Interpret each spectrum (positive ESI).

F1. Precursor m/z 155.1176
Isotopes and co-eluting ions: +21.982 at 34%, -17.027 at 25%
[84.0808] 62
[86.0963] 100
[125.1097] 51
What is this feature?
Ion C8H15N2O+, likely [M+H]+ of C8H14N2O; structure open. (p = 0.88). It comes off at 18.8 min. Energy setting: 50.
Assigned peaks: m/z 84.0808 C5H10N+ loss of C3H5NO; m/z 86.0963 C5H12N+ loss of C3H3NO

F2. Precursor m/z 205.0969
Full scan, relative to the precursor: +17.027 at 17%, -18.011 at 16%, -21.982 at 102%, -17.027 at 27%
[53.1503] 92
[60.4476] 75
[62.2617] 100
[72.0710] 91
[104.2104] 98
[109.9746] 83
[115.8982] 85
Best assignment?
Ion formula probably C11H13N2O2+. Some main peaks are unassigned, so the spectrum may be mixed. It comes off at 18.8 min. Energy setting: 50.

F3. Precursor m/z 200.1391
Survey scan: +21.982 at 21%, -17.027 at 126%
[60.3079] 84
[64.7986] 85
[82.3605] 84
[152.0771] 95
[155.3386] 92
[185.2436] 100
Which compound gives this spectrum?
Ion formula probably C9H18N3O2+. This scan alone may not settle the call. Some main peaks are unassigned, so the spectrum may be mixed. It comes off at 18.8 min. Energy setting: 50.

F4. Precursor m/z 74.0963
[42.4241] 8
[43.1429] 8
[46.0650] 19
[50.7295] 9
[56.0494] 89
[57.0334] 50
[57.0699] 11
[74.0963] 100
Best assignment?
Ion C4H12N+, likely [M+H]+ of C4H11N; structure open. The spectrum may be mixed. It comes off at 18.8 min. Energy setting: 50.

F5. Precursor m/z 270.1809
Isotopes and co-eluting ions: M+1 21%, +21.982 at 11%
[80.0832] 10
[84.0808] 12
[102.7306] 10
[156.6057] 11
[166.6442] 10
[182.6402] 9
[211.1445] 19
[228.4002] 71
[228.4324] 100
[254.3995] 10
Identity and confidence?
Ion formula probably C13H24N3O3+. Some main peaks are unassigned, so the spectrum may be mixed. It comes off at 18.8 min. Energy setting: 50.

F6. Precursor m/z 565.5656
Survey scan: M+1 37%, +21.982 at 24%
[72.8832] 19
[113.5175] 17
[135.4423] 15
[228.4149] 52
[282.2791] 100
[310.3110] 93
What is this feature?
Ion formula probably C36H73N2O2+. (p = 0.89). It comes off at 18.8 min. Energy setting: 50.
Assigned peaks: m/z 282.2791 C18H36NO+; m/z 310.3110 C20H40NO+
Structure candidates for C36H72N2O2 [M+H]+, most likely first: N-[2-(hexadecanoylamino)ethyl]octadecanamide, CCCCCCCCCCCCCCCCCC(=O)NCCNC(=O)CCCCCCCCCCCCCCC (0.37); none of these (0.63)

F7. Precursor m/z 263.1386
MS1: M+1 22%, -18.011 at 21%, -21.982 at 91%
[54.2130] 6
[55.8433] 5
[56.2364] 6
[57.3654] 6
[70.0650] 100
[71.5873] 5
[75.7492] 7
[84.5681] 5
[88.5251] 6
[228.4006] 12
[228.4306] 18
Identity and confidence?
Ion C14H19N2O3+, likely [M+H]+ of C14H18N2O3; structure open. This scan alone may not settle the call. (p = 0.83). It comes off at 18.8 min. Energy setting: 50.
Assigned peaks: m/z 70.0650 C4H8N+
Structure candidates for C14H18N2O3 [M+H]+, most likely first: Prolylyphenylalanine, O=C(O)C(Cc1ccccc1)NC(=O)C1CCCN1 (0.24); none of these (0.76)

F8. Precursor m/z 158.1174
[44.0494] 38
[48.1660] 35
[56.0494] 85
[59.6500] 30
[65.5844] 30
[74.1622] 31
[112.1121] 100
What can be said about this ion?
Ion C8H16NO2+, likely [M+H]+ of C8H15NO2; structure open. (p = 0.89). It comes off at 18.8 min. Energy setting: 50.
Assigned peaks: m/z 44.0494 C2H6N+; m/z 56.0494 C3H6N+; m/z 112.1121 C7H14N+ loss of CH2O2

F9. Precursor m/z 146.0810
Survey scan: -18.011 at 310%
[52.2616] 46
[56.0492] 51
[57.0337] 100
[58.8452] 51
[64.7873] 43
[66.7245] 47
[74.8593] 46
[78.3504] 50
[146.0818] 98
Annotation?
Ion formula C6H12NO3+; adduct and structure open. Some main peaks are unassigned, so the spectrum may be mixed. It comes off at 18.8 min. Energy setting: 50.

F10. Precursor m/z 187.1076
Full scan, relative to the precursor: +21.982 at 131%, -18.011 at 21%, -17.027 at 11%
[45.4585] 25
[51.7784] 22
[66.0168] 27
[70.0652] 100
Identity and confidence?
Ion C8H15N2O3+, likely [M+H]+ of C8H14N2O3; structure open. (p = 0.96). It comes off at 18.8 min. Energy setting: 50.
Assigned peaks: m/z 70.0652 C4H8N+
Structure candidates for C8H14N2O3 [M+H]+, most likely first: Alanyl-proline, CC(N)C(=O)N1CCCC1C(=O)O (0.16); H-pro-ala-oh, CC(NC(=O)C1CCCN1)C(=O)O (0.04); none of these (0.80)

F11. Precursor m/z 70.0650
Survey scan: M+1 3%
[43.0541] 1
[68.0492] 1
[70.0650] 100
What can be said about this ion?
Ion formula C4H8N+; adduct and structure open. It comes off at 18.8 min. Energy setting: 50.

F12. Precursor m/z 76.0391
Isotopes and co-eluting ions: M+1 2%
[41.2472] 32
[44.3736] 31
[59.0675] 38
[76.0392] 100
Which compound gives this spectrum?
Ion formula probably C2H6NO2+. This scan alone may not settle the call. Some main peaks are unassigned, so the spectrum may be mixed. It comes off at 18.8 min. Energy setting: 50.

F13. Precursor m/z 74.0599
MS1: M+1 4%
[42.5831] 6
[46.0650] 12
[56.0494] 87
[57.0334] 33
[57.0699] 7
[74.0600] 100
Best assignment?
Ion C3H8NO+, likely [M+H]+ of C3H7NO; structure open. (p = 0.89). It comes off at 18.8 min. Energy setting: 50.
Assigned peaks: m/z 46.0650 C2H8N+ loss of CO; m/z 56.0494 C3H6N+ loss of H2O; m/z 57.0334 C3H5O+ loss of NH3; m/z 74.0600 C3H8NO+ (precursor)
Structure candidates for C3H7NO [M+H]+, most likely first: Aminoacetone, CC(=O)CN (0.39); Propanamide, CCC(N)=O (0.09); 2-aminoprop-2-en-1-ol, C=C(N)CO (0.03); none of these (0.49)

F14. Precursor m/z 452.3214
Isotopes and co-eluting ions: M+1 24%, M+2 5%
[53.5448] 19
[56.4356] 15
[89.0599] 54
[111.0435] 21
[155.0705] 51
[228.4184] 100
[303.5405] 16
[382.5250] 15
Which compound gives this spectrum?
Ion formula C22H46NO8+; adduct and structure open. Some main peaks are unassigned, so the spectrum may be mixed. It comes off at 18.8 min. Energy setting: 50.

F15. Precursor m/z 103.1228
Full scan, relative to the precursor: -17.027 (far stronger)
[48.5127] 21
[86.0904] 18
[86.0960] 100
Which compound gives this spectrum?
Ion C5H15N2+, likely [M+H]+ of C5H14N2; structure open. Likely class: Organonitrogen compounds. This scan alone may not settle the call. (p = 0.78). It comes off at 18.8 min. Energy setting: 50.
Assigned peaks: m/z 86.0960 C5H12N+ loss of NH3
Structure candidates for C5H14N2 [M+H]+, most likely first: Cadaverine, NCCCCCN (0.33); Dimethylaminopropylamine, CN(C)CCCN (0.06); N'-methyl-N'-propan-2-ylmethanediamine, CC(C)N(C)CN (0.04); none of these (0.57)

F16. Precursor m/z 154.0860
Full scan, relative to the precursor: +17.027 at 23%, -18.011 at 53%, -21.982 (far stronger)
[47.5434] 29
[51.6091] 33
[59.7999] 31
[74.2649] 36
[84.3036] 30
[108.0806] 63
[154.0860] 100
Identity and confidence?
Ion formula C8H12NO2+; adduct and structure open. This scan alone may not settle the call. It comes off at 18.8 min. Energy setting: 50.

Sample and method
MS platform: Thermo Orbitrap Exploris 240
Run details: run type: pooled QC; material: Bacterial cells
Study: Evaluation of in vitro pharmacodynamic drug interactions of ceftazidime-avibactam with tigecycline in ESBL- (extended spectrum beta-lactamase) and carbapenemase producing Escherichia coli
